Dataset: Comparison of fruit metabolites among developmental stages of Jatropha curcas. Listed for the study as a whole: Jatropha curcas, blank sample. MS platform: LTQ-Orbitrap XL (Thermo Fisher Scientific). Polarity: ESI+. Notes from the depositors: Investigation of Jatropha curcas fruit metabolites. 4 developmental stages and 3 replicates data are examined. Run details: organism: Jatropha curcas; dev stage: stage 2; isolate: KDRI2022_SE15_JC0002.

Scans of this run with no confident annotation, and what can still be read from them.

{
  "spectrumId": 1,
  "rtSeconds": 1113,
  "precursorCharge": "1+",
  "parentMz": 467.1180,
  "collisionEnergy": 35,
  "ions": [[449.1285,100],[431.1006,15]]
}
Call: Tentative composition C21H23O12+. Another ion of the same compound would help confirm this. Some main peaks are unassigned, so the spectrum may be mixed.

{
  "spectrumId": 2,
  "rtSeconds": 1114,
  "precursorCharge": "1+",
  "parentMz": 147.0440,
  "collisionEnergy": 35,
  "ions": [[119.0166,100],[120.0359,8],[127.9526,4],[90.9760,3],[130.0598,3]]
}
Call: Tentative composition C9H7O2+. This scan alone may not settle the call. Some main peaks are unassigned, so the spectrum may be mixed.

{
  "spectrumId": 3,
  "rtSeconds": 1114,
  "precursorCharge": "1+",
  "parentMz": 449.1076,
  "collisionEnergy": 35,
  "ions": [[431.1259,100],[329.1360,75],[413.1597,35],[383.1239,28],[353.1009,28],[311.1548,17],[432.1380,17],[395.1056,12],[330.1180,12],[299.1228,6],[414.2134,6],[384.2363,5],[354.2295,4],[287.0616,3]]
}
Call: Tentative composition C21H21O11+. This scan alone may not settle the call. Some main peaks are unassigned, so the spectrum may be mixed.

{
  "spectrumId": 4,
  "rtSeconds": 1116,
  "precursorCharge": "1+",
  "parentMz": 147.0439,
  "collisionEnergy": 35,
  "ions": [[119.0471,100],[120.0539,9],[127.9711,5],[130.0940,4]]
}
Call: Tentative composition C9H7O2+. This scan alone may not settle the call.

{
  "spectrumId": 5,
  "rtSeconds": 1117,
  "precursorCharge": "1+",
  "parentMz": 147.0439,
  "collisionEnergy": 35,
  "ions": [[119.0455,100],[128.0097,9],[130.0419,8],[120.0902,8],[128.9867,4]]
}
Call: Tentative composition C9H7O2+. This scan alone may not settle the call.

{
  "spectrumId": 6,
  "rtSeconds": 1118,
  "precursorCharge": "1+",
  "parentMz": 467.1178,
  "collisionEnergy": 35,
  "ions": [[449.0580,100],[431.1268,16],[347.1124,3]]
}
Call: Tentative composition C21H23O12+. Another ion of the same compound would help confirm this. Some main peaks are unassigned, so the spectrum may be mixed.

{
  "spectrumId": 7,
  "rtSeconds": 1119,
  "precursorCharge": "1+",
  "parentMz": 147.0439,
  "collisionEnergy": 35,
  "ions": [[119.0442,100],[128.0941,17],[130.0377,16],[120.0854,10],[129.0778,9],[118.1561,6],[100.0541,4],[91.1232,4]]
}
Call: Tentative composition C9H7O2+. This scan alone may not settle the call. Some main peaks are unassigned, so the spectrum may be mixed.

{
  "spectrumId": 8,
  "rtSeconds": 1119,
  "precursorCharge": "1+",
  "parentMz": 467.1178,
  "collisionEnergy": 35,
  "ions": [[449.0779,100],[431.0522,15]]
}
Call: Tentative composition C21H23O12+. Another ion of the same compound would help confirm this. Some main peaks are unassigned, so the spectrum may be mixed.

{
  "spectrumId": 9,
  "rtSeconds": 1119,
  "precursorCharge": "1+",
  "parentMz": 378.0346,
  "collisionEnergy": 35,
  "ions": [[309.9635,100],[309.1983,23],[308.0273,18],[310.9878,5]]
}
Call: Reads as inorganic or metal-containing ion. This scan alone may not settle the call. Confidence 0.78.

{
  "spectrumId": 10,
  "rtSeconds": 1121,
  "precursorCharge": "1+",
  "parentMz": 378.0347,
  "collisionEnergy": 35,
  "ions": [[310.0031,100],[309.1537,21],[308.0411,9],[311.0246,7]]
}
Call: Reads as inorganic or metal-containing ion. This scan alone may not settle the call. Confidence 0.78.

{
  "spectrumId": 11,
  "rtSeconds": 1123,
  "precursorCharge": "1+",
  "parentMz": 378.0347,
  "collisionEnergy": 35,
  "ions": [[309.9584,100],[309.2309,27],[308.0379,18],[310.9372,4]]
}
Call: Reads as inorganic or metal-containing ion. Confidence 0.80.

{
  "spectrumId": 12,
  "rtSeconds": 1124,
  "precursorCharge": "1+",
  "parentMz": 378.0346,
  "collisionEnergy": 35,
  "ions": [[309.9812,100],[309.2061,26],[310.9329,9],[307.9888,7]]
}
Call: Reads as inorganic or metal-containing ion. Confidence 0.65.

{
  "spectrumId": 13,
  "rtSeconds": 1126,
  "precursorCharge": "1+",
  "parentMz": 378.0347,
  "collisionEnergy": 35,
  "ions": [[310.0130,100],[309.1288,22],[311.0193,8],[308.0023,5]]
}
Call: Reads as inorganic or metal-containing ion. This scan alone may not settle the call. Confidence 0.78.

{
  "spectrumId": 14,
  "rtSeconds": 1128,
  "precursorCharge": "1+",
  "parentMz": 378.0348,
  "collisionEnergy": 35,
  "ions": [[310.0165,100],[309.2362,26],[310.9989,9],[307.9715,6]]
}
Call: Reads as inorganic or metal-containing ion. This scan alone may not settle the call. Confidence 0.78.

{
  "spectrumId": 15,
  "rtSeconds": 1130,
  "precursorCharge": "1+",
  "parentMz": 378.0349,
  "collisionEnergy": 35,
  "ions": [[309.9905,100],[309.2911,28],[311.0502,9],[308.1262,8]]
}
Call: Reads as inorganic or metal-containing ion. This scan alone may not settle the call. Confidence 0.78.

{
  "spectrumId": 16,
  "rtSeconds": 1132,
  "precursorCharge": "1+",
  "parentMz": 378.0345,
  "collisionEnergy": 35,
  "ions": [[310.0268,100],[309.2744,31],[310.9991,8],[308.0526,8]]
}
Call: Reads as inorganic or metal-containing ion. This scan alone may not settle the call. Confidence 0.78.

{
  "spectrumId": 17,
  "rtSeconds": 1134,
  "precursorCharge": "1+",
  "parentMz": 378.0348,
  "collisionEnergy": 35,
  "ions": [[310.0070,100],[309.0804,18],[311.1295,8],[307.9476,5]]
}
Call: Reads as inorganic or metal-containing ion. This scan alone may not settle the call. Confidence 0.78.

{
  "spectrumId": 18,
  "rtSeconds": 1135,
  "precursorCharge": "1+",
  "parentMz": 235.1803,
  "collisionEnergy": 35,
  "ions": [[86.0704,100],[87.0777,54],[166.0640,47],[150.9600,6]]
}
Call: Tentative composition C14H23N2O+. Some main peaks are unassigned, so the spectrum may be mixed.

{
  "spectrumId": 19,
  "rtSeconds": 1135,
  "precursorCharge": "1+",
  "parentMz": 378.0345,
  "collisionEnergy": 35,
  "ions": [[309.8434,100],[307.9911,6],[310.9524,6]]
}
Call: Reads as inorganic or metal-containing ion. This scan alone may not settle the call. Confidence 0.78.

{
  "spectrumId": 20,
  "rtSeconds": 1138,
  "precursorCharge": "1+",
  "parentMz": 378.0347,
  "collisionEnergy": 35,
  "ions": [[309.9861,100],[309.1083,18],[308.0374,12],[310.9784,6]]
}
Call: Reads as inorganic or metal-containing ion. This scan alone may not settle the call. Confidence 0.78.

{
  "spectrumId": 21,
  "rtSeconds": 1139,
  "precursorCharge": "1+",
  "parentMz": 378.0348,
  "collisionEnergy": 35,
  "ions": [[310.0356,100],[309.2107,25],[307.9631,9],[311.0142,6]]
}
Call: Reads as inorganic or metal-containing ion. This scan alone may not settle the call. Confidence 0.78.

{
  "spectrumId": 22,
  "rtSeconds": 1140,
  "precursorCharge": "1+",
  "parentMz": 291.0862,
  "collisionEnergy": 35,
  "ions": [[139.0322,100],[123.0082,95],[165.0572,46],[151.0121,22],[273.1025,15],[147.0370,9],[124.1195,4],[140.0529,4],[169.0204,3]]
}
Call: Tentative composition C15H15O6+. This scan alone may not settle the call. Some main peaks are unassigned, so the spectrum may be mixed.
